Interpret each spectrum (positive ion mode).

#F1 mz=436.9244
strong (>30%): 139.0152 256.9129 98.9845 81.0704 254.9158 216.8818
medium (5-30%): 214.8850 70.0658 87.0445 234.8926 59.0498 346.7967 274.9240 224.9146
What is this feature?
Likely inorganic or metal-containing ion. It comes off at 0.6 min.

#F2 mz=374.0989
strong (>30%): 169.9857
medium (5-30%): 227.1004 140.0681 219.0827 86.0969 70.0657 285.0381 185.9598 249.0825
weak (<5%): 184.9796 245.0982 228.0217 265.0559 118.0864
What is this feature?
Small ions: 86.0969 C5H12N+, 70.0657 C4H8N+. No formula scored well. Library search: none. It comes off at 0.8 min.

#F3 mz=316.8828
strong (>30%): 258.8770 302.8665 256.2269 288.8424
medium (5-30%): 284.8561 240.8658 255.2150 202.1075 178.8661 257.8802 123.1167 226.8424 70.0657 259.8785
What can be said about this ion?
Likely inorganic or metal-containing ion. It comes off at 0.6 min.

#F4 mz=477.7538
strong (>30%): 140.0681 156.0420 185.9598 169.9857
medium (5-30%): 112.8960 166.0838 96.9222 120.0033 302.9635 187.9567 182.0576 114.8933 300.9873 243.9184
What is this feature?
Likely inorganic or metal-containing ion. It comes off at 0.7 min.

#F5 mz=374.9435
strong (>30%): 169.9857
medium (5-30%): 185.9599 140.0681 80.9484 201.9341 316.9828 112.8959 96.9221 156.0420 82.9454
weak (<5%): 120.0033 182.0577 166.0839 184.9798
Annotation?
Likely inorganic or metal-containing ion. It comes off at 0.7 min.

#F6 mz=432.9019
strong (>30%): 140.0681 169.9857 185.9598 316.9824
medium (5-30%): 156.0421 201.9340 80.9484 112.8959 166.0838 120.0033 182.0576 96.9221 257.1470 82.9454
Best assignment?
Likely inorganic or metal-containing ion. It comes off at 0.7 min.

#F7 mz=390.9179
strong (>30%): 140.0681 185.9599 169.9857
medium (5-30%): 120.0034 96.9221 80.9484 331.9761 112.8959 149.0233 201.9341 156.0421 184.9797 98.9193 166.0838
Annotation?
Likely inorganic or metal-containing ion. It comes off at 0.7 min.

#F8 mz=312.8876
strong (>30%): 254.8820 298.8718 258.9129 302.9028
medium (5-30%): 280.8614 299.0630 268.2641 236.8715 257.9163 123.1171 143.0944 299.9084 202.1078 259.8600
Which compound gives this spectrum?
Likely inorganic or metal-containing ion. A better scan would help confirm this. It comes off at 0.6 min.

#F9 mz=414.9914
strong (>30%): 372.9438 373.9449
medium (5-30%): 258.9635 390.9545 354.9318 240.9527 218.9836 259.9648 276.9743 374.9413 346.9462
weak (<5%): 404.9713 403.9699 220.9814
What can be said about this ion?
Likely inorganic or metal-containing ion. It comes off at 0.6 min.

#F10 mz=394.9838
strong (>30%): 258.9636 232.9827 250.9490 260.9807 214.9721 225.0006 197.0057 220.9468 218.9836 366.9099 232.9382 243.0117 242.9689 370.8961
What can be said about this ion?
Likely inorganic or metal-containing ion. It comes off at 0.6 min.

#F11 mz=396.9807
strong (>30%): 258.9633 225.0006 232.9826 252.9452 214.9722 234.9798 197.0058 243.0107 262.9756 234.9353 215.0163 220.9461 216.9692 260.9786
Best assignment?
Likely inorganic or metal-containing ion. It comes off at 0.6 min.

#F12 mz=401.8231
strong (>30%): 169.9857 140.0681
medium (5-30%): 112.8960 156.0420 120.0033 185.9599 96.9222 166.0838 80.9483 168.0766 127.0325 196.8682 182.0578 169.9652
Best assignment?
Likely inorganic or metal-containing ion. It comes off at 0.7 min.

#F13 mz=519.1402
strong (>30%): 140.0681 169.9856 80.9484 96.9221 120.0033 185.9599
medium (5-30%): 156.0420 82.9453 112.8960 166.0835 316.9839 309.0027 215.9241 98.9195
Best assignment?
Likely siloxane background ion. A better scan would help confirm this. It comes off at 0.6 min.

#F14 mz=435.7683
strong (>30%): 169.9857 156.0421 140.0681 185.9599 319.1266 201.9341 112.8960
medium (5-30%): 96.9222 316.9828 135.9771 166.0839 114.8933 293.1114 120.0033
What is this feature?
Likely inorganic or metal-containing ion. It comes off at 0.7 min.

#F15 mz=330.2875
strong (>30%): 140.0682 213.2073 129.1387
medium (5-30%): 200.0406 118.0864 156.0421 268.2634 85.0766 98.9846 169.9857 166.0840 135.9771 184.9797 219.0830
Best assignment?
Small ions: 129.1387 C7H17N2+, 118.0864 C5H12NO2+, 85.0766 C4H9N2+. No formula scored well. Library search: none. It comes off at 0.8 min.

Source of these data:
Organism: Vulcanidas insolatus
Instrument: Q Exactive
Study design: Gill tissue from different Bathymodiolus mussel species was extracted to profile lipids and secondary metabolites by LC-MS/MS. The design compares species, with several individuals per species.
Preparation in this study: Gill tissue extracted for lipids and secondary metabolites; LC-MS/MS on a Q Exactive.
This injection: material: gill tissue
Study: Bathymodiolus comp
Tags: metabolomics
MassIVE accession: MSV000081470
